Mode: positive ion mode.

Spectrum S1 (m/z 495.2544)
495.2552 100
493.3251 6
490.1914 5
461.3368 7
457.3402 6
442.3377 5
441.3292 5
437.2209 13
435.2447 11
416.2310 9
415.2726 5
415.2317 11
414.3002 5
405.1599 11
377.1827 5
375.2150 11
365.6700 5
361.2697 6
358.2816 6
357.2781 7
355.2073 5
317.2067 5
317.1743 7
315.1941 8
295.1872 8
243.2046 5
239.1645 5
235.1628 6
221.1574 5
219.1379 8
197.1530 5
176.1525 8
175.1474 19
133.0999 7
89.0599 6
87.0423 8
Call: Tentative composition C24H40NaO9+. A better scan would help confirm this. (p = 0.79). RT = 5.4 min

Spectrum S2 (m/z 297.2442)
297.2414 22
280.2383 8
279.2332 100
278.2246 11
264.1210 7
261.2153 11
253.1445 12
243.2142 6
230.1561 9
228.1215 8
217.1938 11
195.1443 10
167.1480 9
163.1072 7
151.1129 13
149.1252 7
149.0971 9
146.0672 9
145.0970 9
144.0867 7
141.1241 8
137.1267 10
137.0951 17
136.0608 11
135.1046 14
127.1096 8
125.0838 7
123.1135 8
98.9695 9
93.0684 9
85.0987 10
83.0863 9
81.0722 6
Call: Ion C18H33O3+, likely [M+H]+ of C18H32O3; structure open. (p = 0.70). RT = 5.4 min

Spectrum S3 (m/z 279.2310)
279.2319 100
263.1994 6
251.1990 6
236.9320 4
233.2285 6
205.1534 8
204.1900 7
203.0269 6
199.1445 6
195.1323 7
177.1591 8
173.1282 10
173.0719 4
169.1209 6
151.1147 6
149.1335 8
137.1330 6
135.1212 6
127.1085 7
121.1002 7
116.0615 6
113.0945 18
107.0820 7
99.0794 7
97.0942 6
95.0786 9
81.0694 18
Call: Tentative composition C18H31O2+. RT = 5.3 min

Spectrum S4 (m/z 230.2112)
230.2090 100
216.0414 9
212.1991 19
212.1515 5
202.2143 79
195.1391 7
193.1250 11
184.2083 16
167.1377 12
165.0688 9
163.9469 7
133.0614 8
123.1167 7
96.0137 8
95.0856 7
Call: Tentative composition C13H28NO2+. (p = 0.88). RT = 5.3 min

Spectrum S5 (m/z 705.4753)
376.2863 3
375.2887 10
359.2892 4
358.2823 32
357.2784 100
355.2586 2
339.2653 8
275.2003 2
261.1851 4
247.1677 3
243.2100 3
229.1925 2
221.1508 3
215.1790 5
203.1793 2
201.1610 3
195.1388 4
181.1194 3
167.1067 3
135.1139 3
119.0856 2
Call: Tentative composition C41H70O7P+. A better scan would help confirm this. (p = 0.58). RT = 5.5 min

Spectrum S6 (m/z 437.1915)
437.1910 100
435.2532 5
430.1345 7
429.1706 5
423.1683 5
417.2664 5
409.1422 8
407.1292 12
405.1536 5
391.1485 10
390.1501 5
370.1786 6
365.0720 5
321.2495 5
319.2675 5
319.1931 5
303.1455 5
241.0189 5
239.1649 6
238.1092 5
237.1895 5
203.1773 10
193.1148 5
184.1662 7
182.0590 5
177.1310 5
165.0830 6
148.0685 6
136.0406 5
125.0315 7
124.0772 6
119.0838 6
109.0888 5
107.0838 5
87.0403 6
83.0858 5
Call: Tentative composition C24H30NaO6+. A better scan would help confirm this. RT = 5.3 min

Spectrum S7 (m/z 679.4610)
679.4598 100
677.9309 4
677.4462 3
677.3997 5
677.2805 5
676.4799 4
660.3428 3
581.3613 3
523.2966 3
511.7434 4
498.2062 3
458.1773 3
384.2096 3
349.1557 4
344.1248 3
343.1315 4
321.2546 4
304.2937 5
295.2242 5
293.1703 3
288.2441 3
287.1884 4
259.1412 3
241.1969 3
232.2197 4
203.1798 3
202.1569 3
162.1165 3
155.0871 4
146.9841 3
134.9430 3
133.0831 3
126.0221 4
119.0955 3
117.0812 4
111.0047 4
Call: Tentative composition C33H68NaO12+. This ion alone may not settle the call. RT = 5.3 min

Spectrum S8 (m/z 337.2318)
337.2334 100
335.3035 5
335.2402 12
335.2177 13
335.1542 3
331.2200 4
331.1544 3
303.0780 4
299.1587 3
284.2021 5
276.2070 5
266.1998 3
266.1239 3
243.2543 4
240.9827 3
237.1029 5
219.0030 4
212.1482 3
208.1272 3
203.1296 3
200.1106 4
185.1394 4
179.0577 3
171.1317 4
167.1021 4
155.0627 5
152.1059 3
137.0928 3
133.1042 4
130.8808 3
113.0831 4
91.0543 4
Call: Ion formula C18H34NaO4+; adduct and structure open. This ion alone may not settle the call. RT = 5.3 min

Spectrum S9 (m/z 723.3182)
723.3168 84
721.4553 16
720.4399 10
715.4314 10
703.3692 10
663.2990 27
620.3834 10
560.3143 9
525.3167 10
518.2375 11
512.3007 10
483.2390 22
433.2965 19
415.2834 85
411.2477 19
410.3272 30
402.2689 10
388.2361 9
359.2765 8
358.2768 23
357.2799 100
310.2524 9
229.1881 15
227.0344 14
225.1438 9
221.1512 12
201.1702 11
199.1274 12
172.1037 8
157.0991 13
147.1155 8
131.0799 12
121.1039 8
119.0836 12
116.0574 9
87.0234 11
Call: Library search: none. No formula scored well. Neutral losses: C2H4O2 to 663.2990. RT = 5.4 min

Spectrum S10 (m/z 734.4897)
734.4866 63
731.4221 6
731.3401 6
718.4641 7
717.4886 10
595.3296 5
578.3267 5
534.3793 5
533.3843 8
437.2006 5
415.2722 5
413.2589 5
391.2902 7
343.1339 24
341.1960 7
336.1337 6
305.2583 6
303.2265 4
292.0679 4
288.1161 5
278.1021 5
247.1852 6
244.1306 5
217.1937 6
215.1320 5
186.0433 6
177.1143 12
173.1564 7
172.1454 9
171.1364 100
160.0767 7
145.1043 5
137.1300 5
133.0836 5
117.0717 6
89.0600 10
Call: Tentatively CCCCCCCC(=O)OCCOCCOCCOCCOCCOCCOCCOCCOCCOCCOCCOCCOCCO (C34H68O15, [M+NH4]+). Class: Fatty Acyls. A better scan would help confirm this. (p = 0.67). RT = 5.1 min.
Candidates for C34H68O15 [M+NH4]+, with the chance of each: CCCCCCCC(=O)OCCOCCOCCOCCOCCOCCOCCOCCOCCOCCOCCOCCOCCO, p=0.67 | CCCCC(CC)C(=O)OCCOCCOCCOCCOCCOCCOCCOCCOCCOCCOCCOCCOCCO, p=0.03 | other, p=0.30

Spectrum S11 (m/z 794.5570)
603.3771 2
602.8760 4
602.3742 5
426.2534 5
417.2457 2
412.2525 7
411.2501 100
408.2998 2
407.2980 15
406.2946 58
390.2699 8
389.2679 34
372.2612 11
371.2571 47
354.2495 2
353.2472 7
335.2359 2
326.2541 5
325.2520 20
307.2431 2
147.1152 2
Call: Tentative composition C48H76NO8+. This ion alone may not settle the call. (p = 0.83). RT = 5.2 min

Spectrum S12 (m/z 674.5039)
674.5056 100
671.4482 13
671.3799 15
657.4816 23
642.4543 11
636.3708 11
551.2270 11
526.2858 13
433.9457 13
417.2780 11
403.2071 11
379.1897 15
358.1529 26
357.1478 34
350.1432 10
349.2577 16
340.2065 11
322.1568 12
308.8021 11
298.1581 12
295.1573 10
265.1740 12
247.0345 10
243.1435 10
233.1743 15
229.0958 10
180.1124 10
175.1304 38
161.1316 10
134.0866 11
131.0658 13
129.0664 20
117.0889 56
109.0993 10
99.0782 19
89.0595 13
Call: Ion formula C33H72NO12+; adduct and structure open. A better scan would help confirm this. RT = 5.4 min

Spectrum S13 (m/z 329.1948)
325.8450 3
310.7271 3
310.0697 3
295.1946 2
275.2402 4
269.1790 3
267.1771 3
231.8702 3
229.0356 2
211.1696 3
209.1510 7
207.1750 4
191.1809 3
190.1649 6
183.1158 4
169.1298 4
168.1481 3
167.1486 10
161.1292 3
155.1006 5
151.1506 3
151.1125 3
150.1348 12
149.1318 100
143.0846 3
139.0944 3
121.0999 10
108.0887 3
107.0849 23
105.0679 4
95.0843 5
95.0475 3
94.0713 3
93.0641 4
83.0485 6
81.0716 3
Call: Ion C17H29O6+, likely [M+H]+ of C17H28O6; structure open. Class: Carboxylic acids and derivatives. (p = 0.84). RT = 5.3 min

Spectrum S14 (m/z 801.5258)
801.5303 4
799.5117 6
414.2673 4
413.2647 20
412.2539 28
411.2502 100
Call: Tentative composition C48H72NaO8+. The selected precursor is its M+2 isotope peak. (p = 0.66). RT = 5.2 min

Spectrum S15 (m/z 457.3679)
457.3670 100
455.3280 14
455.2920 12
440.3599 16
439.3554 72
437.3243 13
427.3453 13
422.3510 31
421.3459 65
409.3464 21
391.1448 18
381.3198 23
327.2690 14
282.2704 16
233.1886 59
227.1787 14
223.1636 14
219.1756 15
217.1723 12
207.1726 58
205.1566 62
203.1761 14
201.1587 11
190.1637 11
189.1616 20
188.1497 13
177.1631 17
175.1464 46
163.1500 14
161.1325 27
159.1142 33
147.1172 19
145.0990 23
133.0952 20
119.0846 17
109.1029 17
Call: Ion C30H49O3+, likely [M+H]+ of C30H48O3; structure open. (p = 0.79). RT = 5.4 min

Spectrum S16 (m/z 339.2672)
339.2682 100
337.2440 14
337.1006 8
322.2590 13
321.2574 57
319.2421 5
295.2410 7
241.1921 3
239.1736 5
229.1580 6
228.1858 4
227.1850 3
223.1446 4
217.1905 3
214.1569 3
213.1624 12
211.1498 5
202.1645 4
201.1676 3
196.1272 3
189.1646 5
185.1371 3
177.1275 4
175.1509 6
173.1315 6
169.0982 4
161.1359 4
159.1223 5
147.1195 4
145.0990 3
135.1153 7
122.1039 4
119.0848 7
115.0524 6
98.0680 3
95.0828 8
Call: Tentative composition C24H35O+. (p = 0.56). RT = 5.5 min

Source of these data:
Sample origin: Homo sapiens
Mass spectrometer: maXis
Study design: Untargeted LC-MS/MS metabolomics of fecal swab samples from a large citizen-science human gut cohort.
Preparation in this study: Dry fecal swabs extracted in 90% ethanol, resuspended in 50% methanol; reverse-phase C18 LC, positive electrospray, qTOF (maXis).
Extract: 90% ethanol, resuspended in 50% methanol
Material: feces
Clinical group: unhealthy (not otherwise specified)
Project: AmericanGut3K dataset
Accession: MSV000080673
